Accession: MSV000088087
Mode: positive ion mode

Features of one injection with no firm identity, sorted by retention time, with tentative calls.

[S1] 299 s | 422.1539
over 50%: 270.1401 [C16H17FN3+],422.1544 [precursor]
15 to 50%: 271.1444
4 to 15%: 344.1766 [C19H23FN3O2+],284.1560 [C17H19FN3+],256.1245 [C15H15FN3+],242.1086 [C14H13FN3+],151.0755 [C9H11O2+]
up to 4%: 343.1683,155.0107,83.0857,282.1407,255.1171,129.8414,342.1615,93.0699,91.8895,183.0421,109.1015,285.1592,165.1610
Call: [M+H]+ of C20H24FN3O4S; a weak lead is CC(C)c1nc(N(C)S(C)(=O)=O)nc(-c2ccc(F)cc2)c1C=CC1OCCO1 or something close to it. (p = 0.52)

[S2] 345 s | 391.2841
over 50%: 149.0235 [C8H5O3+]
15 to 50%: 71.0858 [C5H11+],57.0703 [C4H9+],95.0855 [C7H11+],81.0700 [C6H9+],109.1013 [C8H13+]
4 to 15%: 245.2264 [C18H29+],83.0856 [C6H11+],67.0546 [C5H7+],69.0702 [C5H9+],355.2843,97.1012 [C7H13+],263.2368 [C18H31O+],121.1013 [C9H13+],150.0268,167.0340 [C8H7O4+],123.1169 [C9H15+],133.1014 [C10H13+],356.2877,229.1434 [C12H21O4+],161.1326 [C12H17+],147.1171 [C11H15+],55.0547 [C4H7+],139.1121 [C9H15O+],119.0857 [C9H11+],135.1171 [C10H15+],93.0699 [C7H9+],111.1169 [C8H15+],107.0856 [C8H11+],175.1482 [C13H19+],246.2296,149.1326 [C11H17+]
up to 4%: 264.2400,163.1482,155.1431,85.1012
Call: C24H39O4+; most likely C24H38O4 as [M+H]+. No structure assigned. (p = 0.88)

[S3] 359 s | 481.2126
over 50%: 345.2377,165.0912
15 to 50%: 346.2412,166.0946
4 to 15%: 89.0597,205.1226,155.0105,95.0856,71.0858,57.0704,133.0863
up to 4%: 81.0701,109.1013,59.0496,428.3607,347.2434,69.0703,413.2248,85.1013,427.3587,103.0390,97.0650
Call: By mass alone: 95.0856 C7H11+, 89.0597 C4H9O2+. No confident formula. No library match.

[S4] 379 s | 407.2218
over 50%: 167.0341 [C8H7O4+]
15 to 50%: 149.0237 [C8H5O3+],83.0493 [C5H7O+]
4 to 15%: 69.0703 [C5H9+],168.0374,335.1675,183.0419,57.0703 [C4H9+],81.0187 [CH5O4+],95.0856 [C7H11+]
up to 4%: 103.0390,99.0806,123.0807,89.0597,164.1052,301.1593,55.0547,97.0648,87.0443,90.9767,113.0600,209.1017,250.1775,179.1432,83.0858,195.1235,146.0791,107.0857,86.0966,195.8913,109.1018,116.9815,140.0358,193.0509,65.9728
Call: Ion formula probably C26H31O4+. (p = 0.53).
Possible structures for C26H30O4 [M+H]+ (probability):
  nicolaioidesin A, COc1cc(O)c(C(=O)C2C(CC=C(C)C)C(C)=CCC2c2ccccc2)c(O)c1, p=0.21
  none of these, p=0.79

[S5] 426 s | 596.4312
over 50%: 355.2633 [C24H35O2+]
15 to 50%: 373.2741 [C24H37O3+],309.2578 [C23H33+],356.2670,161.1325 [C12H17+],357.2788 [C24H37O2+],337.2529 [C24H33O+]
4 to 15%: 374.2779,310.2619,121.1017 [C9H13+],319.2426 [C24H31+],227.1437 [C16H19O+],159.1172 [C12H15+],105.0701 [C8H9+],215.1799 [C16H23+],145.1017 [C11H13+],107.0858 [C8H11+],95.0857 [C7H11+],119.0861 [C9H11+],101.0597 [C5H9O2+],207.1384 [C13H19O2+],135.1172 [C10H15+],201.1642 [C15H21+],81.0701 [C6H9+],83.0859 [C6H11+],125.0961 [C8H13O+],358.2821,91.8897
up to 4%: 189.1644,109.1014,501.8216,245.1546,189.8216,91.8873,586.9754,87.9444
Call: C37H58NO5+; most likely C37H54O5 as [M+NH4]+. No structure assigned. (p = 0.83).
Possible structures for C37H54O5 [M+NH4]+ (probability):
  CC(C)Cc1ccc(C(C)C(=O)OC2CCC3(C)C(CCC4C3CC(=O)C3(C)C(C(C)CCC(=O)O)CCC43)C2)cc1 (in silico), p=0.18
  none of these, p=0.82

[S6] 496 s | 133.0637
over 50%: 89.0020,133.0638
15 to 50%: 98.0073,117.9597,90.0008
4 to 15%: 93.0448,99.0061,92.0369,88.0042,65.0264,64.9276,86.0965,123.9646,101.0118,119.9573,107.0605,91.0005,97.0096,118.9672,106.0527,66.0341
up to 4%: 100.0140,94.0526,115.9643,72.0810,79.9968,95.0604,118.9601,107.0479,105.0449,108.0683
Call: By mass alone: 93.0448 C5H5N2+, 86.0965 C5H12N+. No confident formula. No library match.
